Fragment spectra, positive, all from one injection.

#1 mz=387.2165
strong (>30%): 331.130 341.211 [C22H29O3+ loss of CH2O2]
medium (5-30%): 175.015 209.132 [C16H17+] 211.148 [C16H19+] 225.164 [C17H21+] 231.078 239.179 [C18H23+] 249.164 [C19H21+] 253.159 [C18H21O+] 267.174 [C19H23O+] 275.068 281.190 [C20H25O+] 285.185 [C19H25O2+] 295.169 [C20H23O2+ loss of C3H8O3] 299.200 [C20H27O2+ loss of C3H4O3] 309.185 [C21H25O2+ loss of C2H6O3] 309.221 [C22H29O+ loss of CH2O4] 313.180 [C20H25O3+ loss of C3H6O2] 327.195 [C21H27O3+ loss of C2H4O2] 327.232 332.134 342.214 369.242 387.216 [precursor]
weak (<5%): 83.050 161.096 173.132 [C13H17+] 187.148 237.164 239.143 [C17H19O+] 253.195 255.174 [C18H23O+] 285.039 291.174 299.055
Which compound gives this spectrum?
Likely formula C23H30O5 ([M+H]+, ion C23H31O5+). Confidence 0.85. tR 41.3 min.

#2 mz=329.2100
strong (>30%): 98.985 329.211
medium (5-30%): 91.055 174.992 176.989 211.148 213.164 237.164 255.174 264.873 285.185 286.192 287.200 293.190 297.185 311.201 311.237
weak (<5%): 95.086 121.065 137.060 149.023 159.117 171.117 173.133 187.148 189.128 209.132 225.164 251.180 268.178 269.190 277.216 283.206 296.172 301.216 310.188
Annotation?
Tentative composition C21H29O3+. tR 41.3 min.

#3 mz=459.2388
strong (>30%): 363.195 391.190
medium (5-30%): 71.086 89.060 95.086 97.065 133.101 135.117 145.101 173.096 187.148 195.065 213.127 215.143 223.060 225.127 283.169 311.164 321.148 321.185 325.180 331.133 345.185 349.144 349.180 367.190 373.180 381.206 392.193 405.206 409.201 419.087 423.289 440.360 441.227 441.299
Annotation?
Composition C26H35O7+; not identified further. tR 41.3 min.

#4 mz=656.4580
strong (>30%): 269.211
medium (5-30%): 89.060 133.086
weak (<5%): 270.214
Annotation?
Likely formula C32H62O12 ([M+NH4]+, ion C32H66NO12+). tR 41.4 min.

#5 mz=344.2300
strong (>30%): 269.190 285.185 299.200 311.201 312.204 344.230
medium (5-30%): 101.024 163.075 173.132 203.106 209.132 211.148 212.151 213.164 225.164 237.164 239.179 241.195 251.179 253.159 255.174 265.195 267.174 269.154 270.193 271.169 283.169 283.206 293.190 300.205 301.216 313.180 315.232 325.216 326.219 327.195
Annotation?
By mass alone: 173.132 C13H17+, 101.024 C4H5O3+. No formula scored well. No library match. tR 41.4 min.

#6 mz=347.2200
strong (>30%): 273.185 [C18H25O2+ loss of C3H6O2] 315.195 [C20H27O3+ loss of CH4O] 329.211 [C21H29O3+ loss of H2O]
medium (5-30%): 211.148 [C16H19+] 213.164 [C16H21+] 227.179 [C17H23+] 237.164 [C18H21+] 255.174 [C18H23O+ loss of C3H8O3] 271.169 [C18H23O2+ loss of C3H8O2] 272.173 285.185 [C19H25O2+ loss of C2H6O2] 286.190 287.201 [C19H27O2+ loss of C2H4O2] 297.185 [C20H25O2+ loss of CH6O2] 301.216 [C20H29O2+ loss of CH2O2] 311.200 [C21H27O2+ loss of 2 H2O] 347.222 [precursor]
weak (<5%): 251.180 269.190 [C19H25O+ loss of C2H6O3] 279.174 [C20H23O+ loss of CH8O3] 328.199 330.214
Annotation?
Likely formula C21H30O4 ([M+H]+, ion C21H31O4+). Confidence 0.89. tR 41.5 min.

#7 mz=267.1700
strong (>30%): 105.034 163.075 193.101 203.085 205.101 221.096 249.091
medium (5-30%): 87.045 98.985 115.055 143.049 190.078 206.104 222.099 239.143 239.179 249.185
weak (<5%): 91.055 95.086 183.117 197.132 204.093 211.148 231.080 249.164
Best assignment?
By mass alone: 87.045 C4H7O2+. No formula scored well. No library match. tR 41.5 min.

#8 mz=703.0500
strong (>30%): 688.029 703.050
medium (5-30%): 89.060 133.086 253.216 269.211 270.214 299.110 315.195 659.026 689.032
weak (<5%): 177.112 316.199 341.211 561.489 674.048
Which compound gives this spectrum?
By mass alone: 133.086 C6H13O3+, 89.060 C4H9O2+. No formula scored well. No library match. tR 41.6 min.

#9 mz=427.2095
strong (>30%): 329.175 383.219 [C22H32NaO4+ loss of CO2] 427.209 [precursor]
medium (5-30%): 113.060 [C6H9O2+] 133.101 [C10H13+] 283.169 [C19H23O2+] 285.185 [C19H25O2+] 311.164 [C20H23O3+] 381.206 [C22H30NaO4+ loss of CH2O2] 409.200 [C23H30NaO5+ loss of H2O]
weak (<5%): 147.117 [C11H15+] 213.128 [C15H17O+] 231.138 257.190 353.137 363.195 [C22H28NaO3+ loss of CH2O2 + H2O] 384.222 391.191
What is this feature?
Tentative composition C23H32NaO6+. This ion alone may not settle the call. Confidence 0.64. tR 41.6 min.

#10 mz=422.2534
strong (>30%): 255.195 [C15H27O3+] 341.211 [C22H29O3+ loss of CH7NO3] 343.227 [C22H31O3+ loss of CH5NO3]
medium (5-30%): 267.174 269.190 [C19H25O+] 285.185 [C19H25O2+] 287.200 [C19H27O2+] 299.201 [C20H27O2+] 299.221 [C17H31O4+] 309.185 [C21H25O2+] 311.200 [C21H27O2+] 315.195 [C20H27O3+] 327.195 [C21H27O3+ loss of C2H9NO3] 329.211 [C21H29O3+ loss of C2H7NO3] 342.215 359.221 [C22H31O4+ loss of CH5NO2] 387.274 417.012
weak (<5%): 211.148 [C16H19+] 239.179 283.205 295.169 [C20H23O2+] 301.216 313.216 [C21H29O2+] 344.230 387.218
Best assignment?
Likely formula C23H32O6 ([M+NH4]+, ion C23H36NO6+). Confidence 0.87. tR 41.6 min.

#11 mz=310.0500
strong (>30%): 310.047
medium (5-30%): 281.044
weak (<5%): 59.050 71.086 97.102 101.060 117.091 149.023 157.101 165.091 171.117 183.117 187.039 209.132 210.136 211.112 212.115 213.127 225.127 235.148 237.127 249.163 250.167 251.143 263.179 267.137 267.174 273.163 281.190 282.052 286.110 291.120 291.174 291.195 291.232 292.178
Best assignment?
By mass alone: 101.060 C5H9O2+, 97.102 C7H13+, 71.086 C5H11+. No formula scored well. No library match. tR 41.6 min.

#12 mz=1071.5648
strong (>30%): 219.149 [C13H19N2O+] 247.144 290.150 [C13H18N6O2+•] 325.070 346.212 [C17H26N6O2+•] 437.218
medium (5-30%): 117.102 [C5H13N2O+] 120.081 [C8H10N+] 146.060 [C9H8NO+] 163.086 [C9H11N2O+] 171.149 [C9H19N2O+] 174.055 [C10H8NO2+] 199.144 [C10H19N2O2+] 301.191 316.165 321.123 326.074 338.150 [C17H18N6O2+•] 344.160 363.239 389.218 415.233 420.191 [C20H22N9O2+] 465.213 508.292 536.286
weak (<5%): 275.118 303.112 310.155 385.202 417.213 501.249 518.275 519.259 703.052
What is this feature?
Tentative composition C58H75N10O10+. This ion alone may not settle the call. Confidence 0.66. tR 41.7 min.

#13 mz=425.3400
strong (>30%): 147.117 [C11H15+] 149.132 [C11H17+] 163.148 [C12H19+] 165.127 [C11H17O+] 191.143 [C13H19O+] 407.185 407.331 [C29H43O+ loss of H2O] 425.341 [precursor]
medium (5-30%): 81.070 [C6H9+] 93.070 [C7H9+] 95.086 [C7H11+] 107.086 [C8H11+] 109.101 [C8H13+] 119.086 [C9H11+] 121.101 [C9H13+] 123.117 [C9H15+] 131.086 [C10H11+] 133.101 [C10H13+] 135.117 [C10H15+] 145.101 [C11H13+] 161.132 [C12H17+] 173.132 [C13H17+] 175.148 [C13H19+] 201.164 [C15H21+] 215.179 [C16H23+] 217.195 [C16H25+] 229.195 [C17H25+] 233.190 [C16H25O+] 241.195 [C18H25+] 245.190 [C17H25O+] 257.190 283.205 349.143 389.174 389.320 407.294
What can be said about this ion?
Tentative composition C29H45O2+. Confidence 0.79. tR 41.7 min.

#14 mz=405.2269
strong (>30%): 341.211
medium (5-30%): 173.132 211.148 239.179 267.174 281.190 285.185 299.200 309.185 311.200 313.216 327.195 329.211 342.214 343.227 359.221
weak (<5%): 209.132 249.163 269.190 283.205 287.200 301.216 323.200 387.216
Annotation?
Likely formula C23H32O6 ([M+H]+, ion C23H33O6+). tR 41.7 min.

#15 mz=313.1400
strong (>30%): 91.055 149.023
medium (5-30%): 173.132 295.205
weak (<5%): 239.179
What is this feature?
By mass alone: 173.132 C13H17+, 91.055 C7H7+. Candidate ion formulas, none certain: C14H21N2O6+ (60% of fragment height). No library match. tR 41.7 min.

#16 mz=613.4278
strong (>30%): 72.082 [C4H10N+] 323.233 341.243 436.317 454.327 525.365 [C27H49N4O6+ loss of C3H8N2O]
medium (5-30%): 86.097 [C5H12N+] 161.092 [C6H13N2O3+] 185.129 [C9H17N2O2+] 213.160 [C11H21N2O2+] 224.164 [C13H22NO2+] 242.175 [C13H24NO3+] 256.165 [C12H22N3O3+] 269.211 [C16H29O3+] 274.176 [C12H24N3O4+] 284.197 295.238 [C17H31N2O2+] 296.160 313.212 330.239 384.249 384.285 394.270 408.322 412.280 426.296 452.312 455.326 [C25H45NO6+•] 483.318 [C24H43N4O6+] 497.333 [C25H45N4O6+] 497.370 [C26H49N4O5+] 507.354 [C27H47N4O5+] 526.368 551.380 [C29H51N4O6+ loss of CH6N2O] 568.407 [C29H54N5O6+ loss of CH3NO] 596.402 [C30H54N5O7+ loss of NH3]
Which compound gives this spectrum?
Likely formula C30H53N5O7 ([M+NH4]+, ion C30H57N6O7+). Class: Peptidomimetics. Confidence 1.00. tR 41.8 min.
Candidates for C30H53N5O7 [M+NH4]+, with the chance of each: emericellamide D, CCCCCCC(C)C1CC(=O)NCC(=O)NC(C(C)C)C(=O)NC(CC(C)C)C(=O)NC(C)C(=O)NC(C)C(=O)O1: 14%; CCCCCCCCC1CC(=O)NCC(=O)NC(C(C)C)C(=O)NC(CC(C)C)C(=O)NC(C)C(=O)NC(C)C(=O)O1 (in silico): 10%; emericellamide C, CCCCCCCC1OC(=O)C(C)NC(=O)C(C)NC(=O)C(CC(C)C)NC(=O)C(C(C)C)NC(=O)CNC(=O)C1C: 5%; none of these: 71%

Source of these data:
Species: Aspergillus nidulans
Mass spectrometer: Q Exactive
Preparation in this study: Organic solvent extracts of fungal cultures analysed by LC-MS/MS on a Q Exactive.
Genotype: wild type
Extract: organic solvent extract
Strain: FGSC A4
Title: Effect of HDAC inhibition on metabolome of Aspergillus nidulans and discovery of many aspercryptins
Tags: HDAC inhibition, natural products, Secondary Metabolites, aspercryptin, fellutamide
